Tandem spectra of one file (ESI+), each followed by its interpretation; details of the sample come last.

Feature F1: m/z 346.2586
93.070   0.144 C7H9+; 95.085   0.163 C7H11+; 97.064   0.108 C6H9O+; 105.070   0.085 C8H9+;
107.083   0.124; 125.096   0.093 C8H13O+; 127.075   0.084 C7H11O2+; 133.100   0.094;
137.093   0.122; 139.113   0.099; 141.092   0.085; 145.103   0.086;
151.111   0.086 C10H15O+; 153.093   0.087; 155.109   0.138; 159.105   0.107;
165.090   0.097 C10H13O2+; 169.119   0.138; 173.117   0.132 C9H17O3+; 209.118   0.090;
211.169   0.229 C13H23O2+; 291.197   0.088; 293.212   0.251 C18H29O3+ loss of 2 H2O + NH3; 309.204   0.134;
311.183   0.094; 311.221   1.000 C18H31O4+ loss of H2O + NH3; 312.224   0.173; 346.258   0.225 precursor
Ion formula probably C18H36NO5+. (p = 0.54). Retention 247 s.

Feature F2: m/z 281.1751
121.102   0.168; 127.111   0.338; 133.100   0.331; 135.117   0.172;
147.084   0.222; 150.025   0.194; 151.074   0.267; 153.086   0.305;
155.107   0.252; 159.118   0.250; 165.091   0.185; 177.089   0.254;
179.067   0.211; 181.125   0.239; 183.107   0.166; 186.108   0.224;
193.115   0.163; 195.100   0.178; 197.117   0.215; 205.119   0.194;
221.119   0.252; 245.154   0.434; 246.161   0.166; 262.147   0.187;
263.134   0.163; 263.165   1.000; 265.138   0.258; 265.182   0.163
Mass differences fit H2O to 263.165, 2 H2O to 245.154, C6H10O4 to 135.117. By mass alone: 159.118 C12H15+, 155.107 C9H15O2+, 135.117 C10H15+, 121.102 C9H13+. No formula scored well. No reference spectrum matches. Retention 247 s.

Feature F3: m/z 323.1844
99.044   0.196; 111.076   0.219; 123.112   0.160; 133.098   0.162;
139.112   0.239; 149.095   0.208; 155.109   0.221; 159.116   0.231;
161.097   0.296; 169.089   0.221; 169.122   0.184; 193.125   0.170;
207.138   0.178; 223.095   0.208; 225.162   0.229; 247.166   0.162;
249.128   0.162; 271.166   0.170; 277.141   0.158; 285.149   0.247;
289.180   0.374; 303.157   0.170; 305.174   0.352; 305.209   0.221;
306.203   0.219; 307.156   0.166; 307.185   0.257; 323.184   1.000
Ion formula probably C18H27O5+. A better scan would help confirm this. Retention 248 s.

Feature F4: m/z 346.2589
95.085   0.077 C7H11+; 105.068   0.100; 123.082   0.101; 125.095   0.167 C8H13O+;
127.112   0.191 C8H15O+; 133.099   0.102; 141.092   0.144 C8H13O2+; 147.117   0.090 C11H15+;
155.107   0.174 C9H15O2+; 169.123   0.077 C10H17O2+; 181.124   0.126; 189.126   0.085;
193.160   0.145; 211.169   0.240 C13H23O2+; 249.146   0.080; 249.180   0.073;
253.186   0.073; 275.198   0.195; 276.200   0.084; 291.196   0.153;
293.213   0.387 C18H29O3+ loss of 2 H2O + NH3; 294.210   0.082; 309.210   0.118; 311.222   1.000 C18H31O4+ loss of H2O + NH3;
312.227   0.277; 327.190   0.076; 327.218   0.120; 346.257   0.218 precursor
Ion formula probably C18H36NO5+. A better scan would help confirm this. (p = 0.77). Retention 249 s.

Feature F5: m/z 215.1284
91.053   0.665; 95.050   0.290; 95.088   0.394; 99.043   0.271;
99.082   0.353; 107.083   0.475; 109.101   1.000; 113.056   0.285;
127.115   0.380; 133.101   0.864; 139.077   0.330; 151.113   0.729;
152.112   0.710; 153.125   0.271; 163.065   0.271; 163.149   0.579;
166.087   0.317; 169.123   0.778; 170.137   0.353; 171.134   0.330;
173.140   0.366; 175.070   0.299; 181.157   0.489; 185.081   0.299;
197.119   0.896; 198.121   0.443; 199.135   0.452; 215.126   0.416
Composition C11H19O4+; not identified further. A better scan would help confirm this. Much of the strong signal is not assigned to this ion. Retention 249 s.

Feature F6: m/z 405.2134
111.077   0.119; 123.083   0.122; 125.060   0.181 C7H9O2+; 125.096   0.220 C8H13O+;
143.072   0.127; 149.089   0.109; 157.090   0.113; 170.121   0.103;
171.102   0.108 C9H15O3+; 175.097   0.147 C8H15O4+; 177.094   0.103; 177.122   0.118;
199.098   0.108 C10H15O4+; 213.111   0.428 C11H17O4+; 214.118   0.262; 217.108   0.197 C10H17O5+;
227.129   0.278 C12H19O4+; 228.131   0.156; 231.121   0.430 C11H19O5+; 245.140   0.216;
289.158   0.138; 313.186   0.119 C13H29O8+ loss of C6H4O; 385.231   0.207; 387.202   1.000 C19H31O8+ loss of H2O;
388.206   0.126; 389.241   0.178; 403.171   0.208; 403.247   0.178
Ion formula probably C19H33O9+. Retention 249 s.

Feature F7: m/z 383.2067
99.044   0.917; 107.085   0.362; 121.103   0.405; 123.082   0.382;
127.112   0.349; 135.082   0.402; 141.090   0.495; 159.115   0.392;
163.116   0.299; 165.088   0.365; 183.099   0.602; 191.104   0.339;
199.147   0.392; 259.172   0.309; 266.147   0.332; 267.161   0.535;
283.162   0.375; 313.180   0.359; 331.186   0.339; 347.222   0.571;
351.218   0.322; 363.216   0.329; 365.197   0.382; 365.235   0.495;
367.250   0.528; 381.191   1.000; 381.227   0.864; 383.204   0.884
Ion formula probably C20H31O7+. Retention 249 s.

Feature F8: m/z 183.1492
79.057   0.072; 81.071   0.069; 85.029   0.089; 93.072   0.091;
97.066   0.072 C6H9O+ loss of C4H10N2; 98.991   0.078; 107.050   0.066; 121.100   0.100 C9H13+ loss of CH6N2O;
123.044   0.078; 123.084   0.072; 124.118   0.061; 125.057   0.065;
125.097   0.084 C8H13O+ loss of C2H6N2; 128.040   0.097; 141.058   0.073; 141.091   0.079;
147.114   0.092; 155.030   0.062; 156.139   1.000 C9H18NO+ loss of HCN; 157.143   0.065;
164.077   0.105; 165.091   0.154; 165.129   0.171; 169.085   0.070;
170.061   0.077; 171.066   0.084; 171.105   0.081; 183.150   0.792 precursor
Ion formula probably C10H19N2O+. (p = 0.59). Retention 250 s.

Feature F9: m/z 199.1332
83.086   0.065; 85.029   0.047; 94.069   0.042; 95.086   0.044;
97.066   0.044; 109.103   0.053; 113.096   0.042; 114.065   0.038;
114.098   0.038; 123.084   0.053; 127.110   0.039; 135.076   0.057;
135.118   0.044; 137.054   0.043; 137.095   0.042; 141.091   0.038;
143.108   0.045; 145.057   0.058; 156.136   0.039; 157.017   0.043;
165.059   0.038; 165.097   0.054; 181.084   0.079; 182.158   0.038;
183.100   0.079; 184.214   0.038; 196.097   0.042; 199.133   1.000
Composition C11H19O3+; not identified further. Retention 250 s.

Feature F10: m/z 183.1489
93.071   0.087 C7H9+ loss of C3H10N2O; 95.050   0.086; 95.085   0.084 C7H11+ loss of C3H8N2O; 97.066   0.062 C6H9O+ loss of C4H10N2;
97.103   0.070; 98.065   0.064; 109.109   0.073; 121.109   0.074;
123.081   0.095 C8H11O+ loss of C2H8N2; 124.047   0.067; 125.062   0.069; 127.077   0.076;
137.098   0.107; 138.047   0.066; 139.119   0.081; 143.036   0.087;
147.085   0.073; 149.097   0.084; 155.072   0.076; 156.138   0.861 C9H18NO+ loss of HCN;
157.141   0.294; 160.077   0.106; 164.082   0.067; 165.089   0.183;
167.108   0.078; 173.077   0.095; 181.084   0.079; 183.149   1.000 precursor
Ion C10H19N2O+, likely [M+H]+ of C10H18N2O; structure open. A better scan would help confirm this. (p = 0.88). Retention 251 s.

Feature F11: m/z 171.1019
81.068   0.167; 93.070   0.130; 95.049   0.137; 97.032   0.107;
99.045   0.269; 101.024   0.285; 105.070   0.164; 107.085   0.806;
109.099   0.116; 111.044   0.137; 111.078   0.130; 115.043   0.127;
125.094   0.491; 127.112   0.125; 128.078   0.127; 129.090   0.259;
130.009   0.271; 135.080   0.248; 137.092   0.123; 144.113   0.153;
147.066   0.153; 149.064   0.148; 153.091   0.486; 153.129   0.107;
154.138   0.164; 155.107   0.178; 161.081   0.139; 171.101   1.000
Composition C9H15O3+; not identified further. Retention 252 s.

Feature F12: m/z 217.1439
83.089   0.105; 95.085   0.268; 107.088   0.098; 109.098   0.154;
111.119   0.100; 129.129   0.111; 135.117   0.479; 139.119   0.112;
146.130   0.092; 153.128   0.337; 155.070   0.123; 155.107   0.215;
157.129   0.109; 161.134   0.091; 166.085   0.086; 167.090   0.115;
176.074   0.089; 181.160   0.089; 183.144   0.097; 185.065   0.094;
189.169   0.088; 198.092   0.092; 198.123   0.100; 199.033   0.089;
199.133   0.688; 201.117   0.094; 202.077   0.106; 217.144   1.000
Composition C11H21O4+; not identified further. Retention 252 s.

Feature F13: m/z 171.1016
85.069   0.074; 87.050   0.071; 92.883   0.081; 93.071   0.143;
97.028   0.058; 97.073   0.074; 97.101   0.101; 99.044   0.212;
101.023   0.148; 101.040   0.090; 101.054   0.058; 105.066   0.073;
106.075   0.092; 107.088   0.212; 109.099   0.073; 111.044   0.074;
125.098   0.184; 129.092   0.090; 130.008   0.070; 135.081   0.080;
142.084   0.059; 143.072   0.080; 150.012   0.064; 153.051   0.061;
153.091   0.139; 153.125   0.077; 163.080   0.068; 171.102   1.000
Composition C9H15O3+; not identified further. Retention 253 s.

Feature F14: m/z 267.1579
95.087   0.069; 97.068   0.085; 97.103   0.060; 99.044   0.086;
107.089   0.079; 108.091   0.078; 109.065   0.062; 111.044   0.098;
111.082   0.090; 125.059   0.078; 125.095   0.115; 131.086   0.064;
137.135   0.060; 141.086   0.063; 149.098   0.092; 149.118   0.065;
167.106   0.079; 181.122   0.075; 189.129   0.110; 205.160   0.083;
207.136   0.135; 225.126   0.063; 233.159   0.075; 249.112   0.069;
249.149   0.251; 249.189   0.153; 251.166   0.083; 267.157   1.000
Ion formula probably C15H23O4+. A better scan would help confirm this. Retention 253 s.

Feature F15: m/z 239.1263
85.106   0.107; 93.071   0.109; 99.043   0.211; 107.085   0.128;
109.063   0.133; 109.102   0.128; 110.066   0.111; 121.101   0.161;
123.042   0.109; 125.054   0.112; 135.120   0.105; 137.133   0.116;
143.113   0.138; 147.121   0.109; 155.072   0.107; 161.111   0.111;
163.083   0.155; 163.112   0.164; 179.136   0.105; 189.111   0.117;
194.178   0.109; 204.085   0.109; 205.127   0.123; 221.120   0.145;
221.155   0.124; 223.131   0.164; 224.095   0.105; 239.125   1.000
Composition C11H20NaO4+; not identified further. This ion alone may not settle the call. Retention 253 s.

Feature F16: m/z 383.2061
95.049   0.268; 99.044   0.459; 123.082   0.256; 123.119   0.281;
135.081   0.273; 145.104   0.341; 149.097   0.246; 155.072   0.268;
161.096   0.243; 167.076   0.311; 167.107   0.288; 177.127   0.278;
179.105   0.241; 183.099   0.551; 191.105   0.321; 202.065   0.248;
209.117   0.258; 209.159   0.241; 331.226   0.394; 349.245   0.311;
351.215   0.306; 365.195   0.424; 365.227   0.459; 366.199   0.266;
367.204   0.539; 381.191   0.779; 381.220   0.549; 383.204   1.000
Mass differences fit H2O to 365.195. By mass alone: 149.097 C10H13O+, 135.081 C9H11O+. No formula scored well. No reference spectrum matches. Retention 253 s.

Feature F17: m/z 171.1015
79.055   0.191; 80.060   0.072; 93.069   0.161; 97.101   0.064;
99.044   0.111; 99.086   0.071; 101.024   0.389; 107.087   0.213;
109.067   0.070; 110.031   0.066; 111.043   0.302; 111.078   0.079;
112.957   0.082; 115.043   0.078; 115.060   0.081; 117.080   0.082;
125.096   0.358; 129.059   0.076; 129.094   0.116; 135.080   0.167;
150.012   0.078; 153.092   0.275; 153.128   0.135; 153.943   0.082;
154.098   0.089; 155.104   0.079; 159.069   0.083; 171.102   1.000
Composition C9H15O3+; not identified further. A better scan would help confirm this. Retention 254 s.

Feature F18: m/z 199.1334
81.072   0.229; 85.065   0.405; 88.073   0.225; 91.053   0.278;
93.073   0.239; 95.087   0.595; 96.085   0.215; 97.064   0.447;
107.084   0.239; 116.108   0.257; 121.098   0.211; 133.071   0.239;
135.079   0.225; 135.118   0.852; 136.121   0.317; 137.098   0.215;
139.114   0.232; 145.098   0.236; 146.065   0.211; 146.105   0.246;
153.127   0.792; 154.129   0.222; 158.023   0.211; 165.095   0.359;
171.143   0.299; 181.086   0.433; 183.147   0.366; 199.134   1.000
Composition C11H19O3+; not identified further. A better scan would help confirm this. Retention 254 s.

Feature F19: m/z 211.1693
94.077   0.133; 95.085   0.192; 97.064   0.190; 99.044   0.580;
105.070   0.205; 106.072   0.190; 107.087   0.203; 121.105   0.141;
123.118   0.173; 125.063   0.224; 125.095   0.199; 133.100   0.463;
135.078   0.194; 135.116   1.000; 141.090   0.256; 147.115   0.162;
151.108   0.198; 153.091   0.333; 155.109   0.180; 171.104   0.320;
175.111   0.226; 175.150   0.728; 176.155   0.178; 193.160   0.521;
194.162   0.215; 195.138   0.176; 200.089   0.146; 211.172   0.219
Composition C13H23O2+; not identified further. Retention 255 s.

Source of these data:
Listed for the study as a whole: Homo sapiens, environmental samples
Instrument: maXis
Study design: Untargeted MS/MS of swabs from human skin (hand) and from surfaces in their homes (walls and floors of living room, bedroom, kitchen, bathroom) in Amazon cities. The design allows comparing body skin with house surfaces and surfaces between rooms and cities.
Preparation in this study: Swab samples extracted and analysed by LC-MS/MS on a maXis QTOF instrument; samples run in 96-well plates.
Material: house wall surface
Title: Amazon skin and environmental samples
